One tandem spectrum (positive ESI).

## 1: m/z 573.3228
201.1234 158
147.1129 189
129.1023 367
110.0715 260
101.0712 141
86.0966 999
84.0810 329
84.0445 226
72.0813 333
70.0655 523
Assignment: C25H45N6O9+; most likely C25H44N6O9 as [M+H]+. No structure assigned. A better scan would help confirm this. Retention time: 2.3 min.
Peak assignments: m/z 201.1234 C9H17N2O3+; m/z 147.1129 C6H15N2O2+; m/z 129.1023 C6H13N2O+; m/z 110.0715 C5H8N3+; m/z 101.0712 C4H9N2O+; m/z 86.0966 C5H12N+; m/z 84.0810 C5H10N+; m/z 84.0445 C4H6NO+; m/z 72.0813 C4H10N+; m/z 70.0655 C4H8N+

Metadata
Species: Mus musculus
Instrument: Q Exactive
Material: colon
Extract: methanol-water (1:1)
Method: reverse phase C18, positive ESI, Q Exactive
Study: ABX 3D Mouse Plates 1-16
